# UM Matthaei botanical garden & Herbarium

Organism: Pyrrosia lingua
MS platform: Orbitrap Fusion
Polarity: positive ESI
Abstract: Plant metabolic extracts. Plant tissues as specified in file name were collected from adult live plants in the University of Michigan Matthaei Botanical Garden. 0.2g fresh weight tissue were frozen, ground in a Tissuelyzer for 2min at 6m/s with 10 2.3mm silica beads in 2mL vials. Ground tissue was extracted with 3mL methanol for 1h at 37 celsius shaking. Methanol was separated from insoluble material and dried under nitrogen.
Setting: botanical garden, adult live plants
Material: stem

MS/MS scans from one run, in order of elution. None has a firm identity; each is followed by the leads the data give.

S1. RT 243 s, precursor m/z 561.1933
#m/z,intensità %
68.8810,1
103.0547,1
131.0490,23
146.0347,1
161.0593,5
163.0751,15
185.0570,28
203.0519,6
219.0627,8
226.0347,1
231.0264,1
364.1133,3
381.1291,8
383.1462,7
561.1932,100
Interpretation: Assigned ions: 185.0570 C10H10NaO2+, 131.0490 C9H7O+. [M+Na]+ of C26H34O12; a weak lead is COc1cc(C(O)C(CO)Oc2ccc(C=CCOC3OC(CO)C(O)C(O)C3O)cc2OC)ccc1O or something close to it. (p = 0.51).
Ranked candidates for C26H34O12 [M+Na]+: COc1cc(C(O)C(CO)Oc2ccc(C=CCOC3OC(CO)C(O)C(O)C3O)cc2OC)ccc1O, p=0.14; COc1cc(C(OC2OC(CO)C(O)C(O)C2O)C(CO)Oc2ccc(C=CCO)cc2OC)ccc1O, p=0.05; other, p=0.81

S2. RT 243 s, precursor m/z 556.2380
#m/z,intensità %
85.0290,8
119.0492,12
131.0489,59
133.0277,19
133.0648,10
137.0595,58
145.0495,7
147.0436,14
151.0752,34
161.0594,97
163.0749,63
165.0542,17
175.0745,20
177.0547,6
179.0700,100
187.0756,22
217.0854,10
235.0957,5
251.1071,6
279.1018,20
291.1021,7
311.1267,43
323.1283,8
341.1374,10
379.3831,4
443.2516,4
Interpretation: Fragments: 179.0700 C10H11O3+, 163.0749 C10H11O2+, 161.0594 C10H9O2+, 131.0489 C9H7O+. [M+NH4]+ of C26H34O12; a weak lead is COc1cc(C(OC2OC(CO)C(O)C(O)C2O)C(CO)Oc2ccc(C=CCO)cc2OC)ccc1O or something close to it. (p = 0.53).
Ranked candidates for C26H34O12 [M+NH4]+: Citrusin A, COc1cc(C=CCO)ccc1OC(CO)C(O)c1ccc(OC2OC(CO)C(O)C(O)C2O)c(OC)c1, p=0.30; COc1ccc(C(OC2OC(CO)C(O)C(O)C2O)C(CO)Oc2ccc(C=CCO)cc2OC)cc1O, p=0.13; COc1cc(C(OC2OC(CO)C(O)C(O)C2O)C(CO)Oc2ccc(C=CCO)cc2OC)ccc1O, p=0.11; COc1cc(C(O)C(CO)Oc2ccc(C=CCOC3OC(CO)C(O)C(O)C3O)cc2OC)ccc1O, p=0.07; COc1cc(C(O)C(COC2OC(CO)C(O)C(O)C2O)Oc2ccc(C=CCO)cc2OC)ccc1O, p=0.07; other, p=0.32

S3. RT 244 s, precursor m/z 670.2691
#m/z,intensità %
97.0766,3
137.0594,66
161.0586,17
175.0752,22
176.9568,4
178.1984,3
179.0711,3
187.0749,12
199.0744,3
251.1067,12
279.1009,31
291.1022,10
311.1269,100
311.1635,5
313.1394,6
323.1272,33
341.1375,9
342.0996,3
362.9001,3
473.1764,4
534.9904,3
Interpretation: Fragments: 323.1272 C20H19O4+, 311.1269 C19H19O4+, 279.1009 C18H15O3+, 251.1067 C17H15O2+, 175.0752 C11H11O2+, 137.0594 C8H9O2+. [M+NH4]+ of C31H40O15; a weak lead is COc1cc(C2Oc3c(OC)cc(C=CCOC4OC(CO)C(O)C(O)C4OC4OCC(O)(CO)C4O)cc3C2CO)ccc1O or something close to it. Class: 2-arylbenzofuran flavonoids. (p = 0.52).
Ranked candidates for C31H40O15 [M+NH4]+: COc1cc(C2Oc3c(OC)cc(C=CCO)cc3C2CO)ccc1OC1OC(CO)C(O)C(O)C1OC1OCC(O)(CO)C1O, p=0.30; COc1cc(C2Oc3c(OC)cc(C=CCOC4OC(CO)C(O)C(O)C4OC4OCC(O)(CO)C4O)cc3C2CO)ccc1O, p=0.09; COc1cc(C2Oc3c(OC)cc(C=CCOC4OC(COC5OCC(O)(CO)C5O)C(O)C(O)C4O)cc3C2CO)ccc1O, p=0.05; other, p=0.56

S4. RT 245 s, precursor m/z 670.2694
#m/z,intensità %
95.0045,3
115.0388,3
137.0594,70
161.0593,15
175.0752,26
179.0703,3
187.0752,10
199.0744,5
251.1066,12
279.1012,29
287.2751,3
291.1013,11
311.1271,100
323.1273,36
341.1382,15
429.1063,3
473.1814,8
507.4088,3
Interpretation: Main product ions: 323.1273 C20H19O4+, 311.1271 C19H19O4+, 279.1012 C18H15O3+, 175.0752 C11H11O2+, 161.0593 C10H9O2+, 137.0594 C8H9O2+. [M+NH4]+ of C31H40O15; a weak lead is COc1cc(C2Oc3c(OC)cc(C=CCOC4OC(CO)C(O)C(O)C4OC4OCC(O)(CO)C4O)cc3C2CO)ccc1O or something close to it. Class: 2-arylbenzofuran flavonoids. (p = 0.52).
Ranked candidates for C31H40O15 [M+NH4]+: COc1cc(C2Oc3c(OC)cc(C=CCO)cc3C2CO)ccc1OC1OC(CO)C(O)C(O)C1OC1OCC(O)(CO)C1O, p=0.30; COc1cc(C2Oc3c(OC)cc(C=CCOC4OC(CO)C(O)C(O)C4OC4OCC(O)(CO)C4O)cc3C2CO)ccc1O, p=0.09; COc1cc(C2Oc3c(OC)cc(C=CCOC4OC(COC5OCC(O)(CO)C5O)C(O)C(O)C4O)cc3C2CO)ccc1O, p=0.05; other, p=0.56

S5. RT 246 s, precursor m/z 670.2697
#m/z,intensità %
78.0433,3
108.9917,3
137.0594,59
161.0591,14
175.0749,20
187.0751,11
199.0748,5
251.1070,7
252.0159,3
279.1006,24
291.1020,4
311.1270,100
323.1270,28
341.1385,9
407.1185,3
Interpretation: Fragments: 323.1270 C20H19O4+, 311.1270 C19H19O4+, 279.1006 C18H15O3+, 175.0749 C11H11O2+, 161.0591 C10H9O2+, 137.0594 C8H9O2+. [M+NH4]+ of C31H40O15; a weak lead is COc1cc(C2Oc3c(OC)cc(C=CCOC4OC(CO)C(O)C(O)C4OC4OCC(O)(CO)C4O)cc3C2CO)ccc1O or something close to it. Class: 2-arylbenzofuran flavonoids. (p = 0.52).
Ranked candidates for C31H40O15 [M+NH4]+: COc1cc(C2Oc3c(OC)cc(C=CCO)cc3C2CO)ccc1OC1OC(CO)C(O)C(O)C1OC1OCC(O)(CO)C1O, p=0.30; COc1cc(C2Oc3c(OC)cc(C=CCOC4OC(CO)C(O)C(O)C4OC4OCC(O)(CO)C4O)cc3C2CO)ccc1O, p=0.09; COc1cc(C2Oc3c(OC)cc(C=CCOC4OC(COC5OCC(O)(CO)C5O)C(O)C(O)C4O)cc3C2CO)ccc1O, p=0.05; other, p=0.56

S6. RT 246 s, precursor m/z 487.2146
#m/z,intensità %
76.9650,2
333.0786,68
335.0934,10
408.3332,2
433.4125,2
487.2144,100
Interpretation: Best ion formula, uncertain: C21H36NaO11+. Class: Fatty Acyls. (p = 0.62).
Ranked candidates for C21H36O11 [M+Na]+: C=CC(C)(CCC=C(C)CO)OC1OC(COC2OCC(O)C(O)C2O)C(O)C(O)C1O, p=0.37; other, p=0.63

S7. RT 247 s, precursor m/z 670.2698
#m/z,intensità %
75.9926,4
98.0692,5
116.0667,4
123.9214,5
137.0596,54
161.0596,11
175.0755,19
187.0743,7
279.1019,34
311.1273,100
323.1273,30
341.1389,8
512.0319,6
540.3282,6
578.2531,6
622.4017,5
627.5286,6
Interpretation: Peaks explained: 311.1273 C19H19O4+, 137.0596 C8H9O2+. [M+NH4]+ of C31H40O15; a weak lead is COc1cc(C2Oc3c(OC)cc(C=CCOC4OC(CO)C(O)C(O)C4OC4OCC(O)(CO)C4O)cc3C2CO)ccc1O or something close to it. Class: 2-arylbenzofuran flavonoids. (p = 0.52).
Ranked candidates for C31H40O15 [M+NH4]+: COc1cc(C2Oc3c(OC)cc(C=CCO)cc3C2CO)ccc1OC1OC(CO)C(O)C(O)C1OC1OCC(O)(CO)C1O, p=0.30; COc1cc(C2Oc3c(OC)cc(C=CCOC4OC(CO)C(O)C(O)C4OC4OCC(O)(CO)C4O)cc3C2CO)ccc1O, p=0.09; COc1cc(C2Oc3c(OC)cc(C=CCOC4OC(COC5OCC(O)(CO)C5O)C(O)C(O)C4O)cc3C2CO)ccc1O, p=0.05; other, p=0.56

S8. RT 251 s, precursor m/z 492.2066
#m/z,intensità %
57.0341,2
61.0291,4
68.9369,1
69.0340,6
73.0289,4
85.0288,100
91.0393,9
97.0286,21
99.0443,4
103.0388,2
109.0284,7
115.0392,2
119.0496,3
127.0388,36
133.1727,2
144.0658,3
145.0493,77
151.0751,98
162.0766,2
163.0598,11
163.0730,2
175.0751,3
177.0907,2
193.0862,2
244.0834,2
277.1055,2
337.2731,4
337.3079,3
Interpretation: Assigned ions: 151.0751 C9H11O2+, 85.0288 C4H5O2+. [M+NH4]+ of C21H30O12; probably C=CCc1ccc(OC2OC(COC3OC(CO)C(O)C(O)C3O)C(O)C(O)C2O)c(O)c1 or a near isomer. Class: Organooxygen compounds. (p = 0.82)

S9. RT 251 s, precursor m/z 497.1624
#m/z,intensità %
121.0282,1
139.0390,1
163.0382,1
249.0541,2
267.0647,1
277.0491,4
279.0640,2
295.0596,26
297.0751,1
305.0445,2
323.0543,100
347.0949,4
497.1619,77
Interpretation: Best ion formula, uncertain: C21H30NaO12+. This scan alone may not settle the call. Much of the strong signal is not assigned to this ion.

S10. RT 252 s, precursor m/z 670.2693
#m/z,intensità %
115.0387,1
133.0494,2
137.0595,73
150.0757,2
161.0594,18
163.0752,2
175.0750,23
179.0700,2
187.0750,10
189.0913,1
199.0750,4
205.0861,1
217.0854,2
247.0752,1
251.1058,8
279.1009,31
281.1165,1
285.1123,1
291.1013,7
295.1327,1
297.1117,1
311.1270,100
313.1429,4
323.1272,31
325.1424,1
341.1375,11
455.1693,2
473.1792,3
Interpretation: Main product ions: 311.1270 C19H19O4+, 137.0595 C8H9O2+. [M+NH4]+ of C31H40O15; a weak lead is COc1cc(C2Oc3c(OC)cc(C=CCOC4OC(CO)C(O)C(O)C4OC4OCC(O)(CO)C4O)cc3C2CO)ccc1O or something close to it. Class: 2-arylbenzofuran flavonoids. (p = 0.52).
Ranked candidates for C31H40O15 [M+NH4]+: COc1cc(C2Oc3c(OC)cc(C=CCO)cc3C2CO)ccc1OC1OC(CO)C(O)C(O)C1OC1OCC(O)(CO)C1O, p=0.30; COc1cc(C2Oc3c(OC)cc(C=CCOC4OC(CO)C(O)C(O)C4OC4OCC(O)(CO)C4O)cc3C2CO)ccc1O, p=0.09; COc1cc(C2Oc3c(OC)cc(C=CCOC4OC(COC5OCC(O)(CO)C5O)C(O)C(O)C4O)cc3C2CO)ccc1O, p=0.05; other, p=0.56

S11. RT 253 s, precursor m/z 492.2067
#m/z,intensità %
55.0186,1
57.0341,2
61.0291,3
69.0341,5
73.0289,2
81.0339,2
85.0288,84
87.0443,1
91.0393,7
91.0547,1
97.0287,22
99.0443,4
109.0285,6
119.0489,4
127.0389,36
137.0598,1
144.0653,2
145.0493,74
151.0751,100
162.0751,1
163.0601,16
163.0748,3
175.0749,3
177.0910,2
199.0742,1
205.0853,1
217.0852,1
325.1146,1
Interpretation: Fragments: 151.0751 C9H11O2+, 145.0493 C6H9O4+, 127.0389 C6H7O3+, 85.0288 C4H5O2+. [M+NH4]+ of C21H30O12; probably C=CCc1ccc(OC2OC(COC3OC(CO)C(O)C(O)C3O)C(O)C(O)C2O)c(O)c1 or a near isomer. Class: Organooxygen compounds. (p = 0.82)

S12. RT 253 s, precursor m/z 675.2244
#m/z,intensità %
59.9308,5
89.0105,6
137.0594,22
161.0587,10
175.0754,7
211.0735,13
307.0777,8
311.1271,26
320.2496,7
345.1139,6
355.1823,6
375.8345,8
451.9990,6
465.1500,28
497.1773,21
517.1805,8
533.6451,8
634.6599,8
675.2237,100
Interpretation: [M+Na]+ of C31H40O15; a weak lead is COc1cc(C2Oc3c(OC)cc(C=CCOC4OC(CO)C(O)C(O)C4OC4OCC(O)(CO)C4O)cc3C2CO)ccc1O or something close to it. Class: 2-arylbenzofuran flavonoids. Another ion of the same compound would help confirm this. (p = 0.51)

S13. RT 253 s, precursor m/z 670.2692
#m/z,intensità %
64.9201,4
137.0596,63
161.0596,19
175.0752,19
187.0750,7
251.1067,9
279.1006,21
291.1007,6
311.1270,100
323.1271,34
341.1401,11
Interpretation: Fragment formulas: 311.1270 C19H19O4+, 137.0596 C8H9O2+. [M+NH4]+ of C31H40O15; a weak lead is COc1cc(C2Oc3c(OC)cc(C=CCOC4OC(CO)C(O)C(O)C4OC4OCC(O)(CO)C4O)cc3C2CO)ccc1O or something close to it. Class: 2-arylbenzofuran flavonoids. (p = 0.52).
Ranked candidates for C31H40O15 [M+NH4]+: COc1cc(C2Oc3c(OC)cc(C=CCO)cc3C2CO)ccc1OC1OC(CO)C(O)C(O)C1OC1OCC(O)(CO)C1O, p=0.30; COc1cc(C2Oc3c(OC)cc(C=CCOC4OC(CO)C(O)C(O)C4OC4OCC(O)(CO)C4O)cc3C2CO)ccc1O, p=0.09; COc1cc(C2Oc3c(OC)cc(C=CCOC4OC(COC5OCC(O)(CO)C5O)C(O)C(O)C4O)cc3C2CO)ccc1O, p=0.05; other, p=0.56

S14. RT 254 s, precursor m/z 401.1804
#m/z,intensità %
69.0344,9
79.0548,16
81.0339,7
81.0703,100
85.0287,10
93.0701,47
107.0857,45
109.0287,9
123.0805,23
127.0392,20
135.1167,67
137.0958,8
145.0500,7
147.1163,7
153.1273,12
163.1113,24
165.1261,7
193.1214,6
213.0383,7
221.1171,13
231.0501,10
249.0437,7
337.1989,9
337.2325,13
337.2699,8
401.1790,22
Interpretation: Fragments: 135.1167 C10H15+, 81.0703 C6H9+. Best ion formula, uncertain: C19H29O9+. (p = 0.88)

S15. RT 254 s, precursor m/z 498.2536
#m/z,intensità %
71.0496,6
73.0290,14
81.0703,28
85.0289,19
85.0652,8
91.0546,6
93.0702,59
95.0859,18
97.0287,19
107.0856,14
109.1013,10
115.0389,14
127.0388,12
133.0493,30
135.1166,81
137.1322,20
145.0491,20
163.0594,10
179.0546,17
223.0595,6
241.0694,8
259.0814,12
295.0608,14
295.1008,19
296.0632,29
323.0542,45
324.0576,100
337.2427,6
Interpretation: C21H40NO12+; most likely C21H36O12 as [M+NH4]+. No structure assigned. This scan alone may not settle the call. (p = 0.92)

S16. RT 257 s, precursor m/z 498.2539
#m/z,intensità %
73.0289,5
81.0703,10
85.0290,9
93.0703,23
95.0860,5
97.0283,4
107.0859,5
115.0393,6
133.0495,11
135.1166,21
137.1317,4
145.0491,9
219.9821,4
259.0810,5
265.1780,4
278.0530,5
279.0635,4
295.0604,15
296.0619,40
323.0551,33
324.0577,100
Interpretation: Composition C21H40NO12+; not identified further. This scan alone may not settle the call. Much of the strong signal is not assigned to this ion.

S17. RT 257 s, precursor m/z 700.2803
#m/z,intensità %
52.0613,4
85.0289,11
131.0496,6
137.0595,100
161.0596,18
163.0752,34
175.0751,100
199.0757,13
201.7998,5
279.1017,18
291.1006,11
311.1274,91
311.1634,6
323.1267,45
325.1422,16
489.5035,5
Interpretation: Main product ions: 323.1267 C20H19O4+, 311.1274 C19H19O4+, 175.0751 C11H11O2+, 137.0595 C8H9O2+. [M+NH4]+ of C32H42O16; a weak lead is COc1cc(C2Oc3c(OC)cc(C=CCOC4OC(CO)C(O)C(O)C4O)cc3C2CO)ccc1OC1OC(CO)C(O)C(O)C1O or something close to it. Class: 2-arylbenzofuran flavonoids. (p = 0.52)

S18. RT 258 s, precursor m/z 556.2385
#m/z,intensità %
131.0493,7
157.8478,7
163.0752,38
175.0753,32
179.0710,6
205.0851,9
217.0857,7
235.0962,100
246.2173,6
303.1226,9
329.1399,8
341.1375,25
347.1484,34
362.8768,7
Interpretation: Fragments: 347.1484 C19H23O6+, 235.0962 C13H15O4+, 163.0752 C10H11O2+. [M+NH4]+ of C26H34O12; a weak lead is Olivil 4'-O-glucoside, COc1cc(C2OCC(O)(Cc3ccc(OC4OC(CO)C(O)C(O)C4O)c(OC)c3)C2CO)ccc1O or something close to it. (p = 0.62).
Ranked candidates for C26H34O12 [M+NH4]+: Tanegoside (Not validated), COc1cc(C2OCC(C(OC3OC(CO)C(O)C(O)C3O)c3ccc(O)c(OC)c3)C2CO)ccc1O, p=0.06; Olivil 4'-O-glucoside, COc1cc(C2OCC(O)(Cc3ccc(OC4OC(CO)C(O)C(O)C4O)c(OC)c3)C2CO)ccc1O, p=0.04; other, p=0.90

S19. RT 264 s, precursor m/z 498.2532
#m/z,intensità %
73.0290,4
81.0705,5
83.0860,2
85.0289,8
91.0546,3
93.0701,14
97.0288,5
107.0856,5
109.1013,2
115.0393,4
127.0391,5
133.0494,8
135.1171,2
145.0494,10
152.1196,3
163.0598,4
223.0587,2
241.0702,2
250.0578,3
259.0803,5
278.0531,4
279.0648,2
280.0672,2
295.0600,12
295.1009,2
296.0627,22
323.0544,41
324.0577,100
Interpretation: Best ion formula, uncertain: C21H40NO12+. This scan alone may not settle the call. Much of the strong signal is not assigned to this ion.
